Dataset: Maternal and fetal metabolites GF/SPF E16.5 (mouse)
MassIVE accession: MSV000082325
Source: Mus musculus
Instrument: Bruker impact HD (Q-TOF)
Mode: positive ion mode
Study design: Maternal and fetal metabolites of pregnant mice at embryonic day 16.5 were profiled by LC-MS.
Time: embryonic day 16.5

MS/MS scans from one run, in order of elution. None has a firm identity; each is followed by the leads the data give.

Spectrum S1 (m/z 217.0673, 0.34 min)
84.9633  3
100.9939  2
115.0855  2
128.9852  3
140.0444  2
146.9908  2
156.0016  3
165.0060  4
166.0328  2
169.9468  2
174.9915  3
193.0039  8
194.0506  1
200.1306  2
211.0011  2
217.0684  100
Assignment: No annotation.

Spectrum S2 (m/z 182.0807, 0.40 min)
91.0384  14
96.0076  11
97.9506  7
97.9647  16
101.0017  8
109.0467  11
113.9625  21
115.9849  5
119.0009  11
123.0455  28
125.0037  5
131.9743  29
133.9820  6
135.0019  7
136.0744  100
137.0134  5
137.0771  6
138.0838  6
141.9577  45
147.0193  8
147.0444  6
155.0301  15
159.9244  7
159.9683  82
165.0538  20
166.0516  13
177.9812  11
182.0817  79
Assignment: Precursor loses NH3 to 165.0538, CH2O2 to 136.0744. Assigned ions: 165.0538 C9H9O3+, 147.0444 C9H7O2+, 136.0744 C8H10NO+, 96.0076 C4H2NO2+, 91.0384 C3H7O3+. Likely Tyrosine, NC(Cc1ccc(O)cc1)C(=O)O (C9H11NO3, [M+H]+).

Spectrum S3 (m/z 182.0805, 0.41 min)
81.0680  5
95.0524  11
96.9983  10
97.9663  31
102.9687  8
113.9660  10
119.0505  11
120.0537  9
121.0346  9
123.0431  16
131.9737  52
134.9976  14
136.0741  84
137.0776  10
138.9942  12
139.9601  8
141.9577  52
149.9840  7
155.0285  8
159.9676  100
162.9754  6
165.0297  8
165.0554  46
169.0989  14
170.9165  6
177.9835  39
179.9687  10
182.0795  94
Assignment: Precursor loses CH2O2 to 136.0741. Composition C9H12NO3+; not identified further. A better scan would help confirm this. Some main peaks are unassigned, so the spectrum may be mixed.

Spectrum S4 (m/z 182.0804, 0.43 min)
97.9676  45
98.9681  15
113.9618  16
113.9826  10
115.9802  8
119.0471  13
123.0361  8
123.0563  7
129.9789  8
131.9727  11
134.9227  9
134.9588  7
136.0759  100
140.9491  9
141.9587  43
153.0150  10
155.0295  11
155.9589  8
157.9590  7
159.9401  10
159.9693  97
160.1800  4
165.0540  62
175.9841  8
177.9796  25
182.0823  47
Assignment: Precursor loses NH3 to 165.0540. Likely Tyrosine, NC(Cc1ccc(O)cc1)C(=O)O (C9H11NO3, [M+H]+). Some main peaks are unassigned, so the spectrum may be mixed.

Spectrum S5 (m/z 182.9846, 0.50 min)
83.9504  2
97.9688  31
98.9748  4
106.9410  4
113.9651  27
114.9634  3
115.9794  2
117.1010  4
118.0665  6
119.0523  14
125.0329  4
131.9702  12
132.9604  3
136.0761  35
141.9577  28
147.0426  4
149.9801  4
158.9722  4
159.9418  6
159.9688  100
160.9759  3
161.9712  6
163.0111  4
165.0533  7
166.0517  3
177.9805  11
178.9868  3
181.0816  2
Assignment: Likely inorganic or metal-containing ion.

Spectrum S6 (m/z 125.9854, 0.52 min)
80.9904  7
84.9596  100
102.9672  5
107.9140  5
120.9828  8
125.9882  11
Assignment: Probably not a sample metabolite as such: calcium adduct ion, CaC3H4NO2+. A better scan would help confirm this.

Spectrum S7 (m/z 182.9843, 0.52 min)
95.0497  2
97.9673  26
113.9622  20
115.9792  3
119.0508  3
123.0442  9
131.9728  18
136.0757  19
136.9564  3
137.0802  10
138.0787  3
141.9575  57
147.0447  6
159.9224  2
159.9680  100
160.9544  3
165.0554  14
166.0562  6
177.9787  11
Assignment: Likely inorganic or metal-containing ion.

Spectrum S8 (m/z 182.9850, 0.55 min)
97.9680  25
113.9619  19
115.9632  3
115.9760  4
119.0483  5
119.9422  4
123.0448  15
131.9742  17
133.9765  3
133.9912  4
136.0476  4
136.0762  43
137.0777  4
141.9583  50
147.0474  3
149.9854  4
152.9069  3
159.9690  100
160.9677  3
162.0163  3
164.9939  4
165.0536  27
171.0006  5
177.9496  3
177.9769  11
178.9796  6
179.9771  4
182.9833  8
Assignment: Likely inorganic or metal-containing ion.

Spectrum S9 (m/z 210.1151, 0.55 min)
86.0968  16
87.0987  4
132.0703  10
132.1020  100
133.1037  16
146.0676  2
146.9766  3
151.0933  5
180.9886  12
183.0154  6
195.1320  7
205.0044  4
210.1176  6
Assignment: Candidate ion formulas, none certain: C8H20NO3S+ (46% of fragment height).

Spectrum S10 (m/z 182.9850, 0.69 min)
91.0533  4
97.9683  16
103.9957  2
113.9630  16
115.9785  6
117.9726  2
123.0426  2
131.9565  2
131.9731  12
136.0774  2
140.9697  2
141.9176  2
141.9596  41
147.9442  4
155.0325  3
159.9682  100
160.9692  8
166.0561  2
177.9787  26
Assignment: Likely inorganic or metal-containing ion.

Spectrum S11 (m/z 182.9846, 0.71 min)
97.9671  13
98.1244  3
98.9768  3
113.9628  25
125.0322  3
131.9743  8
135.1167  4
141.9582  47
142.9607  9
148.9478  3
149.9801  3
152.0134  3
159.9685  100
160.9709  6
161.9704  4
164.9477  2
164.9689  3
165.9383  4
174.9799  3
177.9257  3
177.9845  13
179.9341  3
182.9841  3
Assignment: Likely inorganic or metal-containing ion.

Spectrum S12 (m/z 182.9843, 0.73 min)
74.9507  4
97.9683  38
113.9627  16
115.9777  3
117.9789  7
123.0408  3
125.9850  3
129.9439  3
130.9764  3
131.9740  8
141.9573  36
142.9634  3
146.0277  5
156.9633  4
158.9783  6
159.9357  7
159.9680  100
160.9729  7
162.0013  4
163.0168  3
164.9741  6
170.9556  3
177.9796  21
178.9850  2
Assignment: Likely inorganic or metal-containing ion.

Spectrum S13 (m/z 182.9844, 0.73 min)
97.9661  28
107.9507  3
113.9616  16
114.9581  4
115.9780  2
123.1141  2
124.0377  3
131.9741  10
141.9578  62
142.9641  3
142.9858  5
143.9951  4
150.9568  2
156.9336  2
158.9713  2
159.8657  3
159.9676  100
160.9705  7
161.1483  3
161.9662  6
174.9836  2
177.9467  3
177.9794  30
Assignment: Likely inorganic or metal-containing ion.

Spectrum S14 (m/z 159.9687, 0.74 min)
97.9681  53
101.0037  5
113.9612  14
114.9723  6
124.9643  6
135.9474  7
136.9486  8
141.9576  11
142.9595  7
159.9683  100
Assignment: Likely inorganic or metal-containing ion.

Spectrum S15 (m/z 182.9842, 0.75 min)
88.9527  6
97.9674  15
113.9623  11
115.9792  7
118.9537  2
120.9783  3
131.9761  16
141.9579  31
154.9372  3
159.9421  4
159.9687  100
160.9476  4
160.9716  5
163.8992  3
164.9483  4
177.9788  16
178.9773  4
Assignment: Likely inorganic or metal-containing ion.

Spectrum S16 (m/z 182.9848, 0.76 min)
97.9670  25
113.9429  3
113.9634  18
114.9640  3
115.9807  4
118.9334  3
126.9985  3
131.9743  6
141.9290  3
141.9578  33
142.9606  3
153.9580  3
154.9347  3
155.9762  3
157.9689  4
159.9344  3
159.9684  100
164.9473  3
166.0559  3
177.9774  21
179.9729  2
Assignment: Likely inorganic or metal-containing ion.

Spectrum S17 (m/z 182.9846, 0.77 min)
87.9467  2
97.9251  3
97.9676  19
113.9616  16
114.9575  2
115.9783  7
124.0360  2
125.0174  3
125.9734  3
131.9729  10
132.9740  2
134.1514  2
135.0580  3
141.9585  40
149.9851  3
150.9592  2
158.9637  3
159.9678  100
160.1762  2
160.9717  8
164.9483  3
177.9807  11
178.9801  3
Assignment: Likely inorganic or metal-containing ion.

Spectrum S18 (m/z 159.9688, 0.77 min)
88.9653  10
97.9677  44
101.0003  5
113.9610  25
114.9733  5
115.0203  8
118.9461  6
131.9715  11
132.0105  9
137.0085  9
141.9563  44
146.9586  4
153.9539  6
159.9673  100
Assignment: Likely inorganic or metal-containing ion.

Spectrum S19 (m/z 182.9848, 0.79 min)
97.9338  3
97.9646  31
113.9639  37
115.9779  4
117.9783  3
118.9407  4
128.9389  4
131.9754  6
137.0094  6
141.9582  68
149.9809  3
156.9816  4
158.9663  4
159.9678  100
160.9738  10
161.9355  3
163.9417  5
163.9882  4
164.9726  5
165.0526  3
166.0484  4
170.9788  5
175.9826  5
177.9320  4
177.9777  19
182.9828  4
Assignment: Likely inorganic or metal-containing ion.
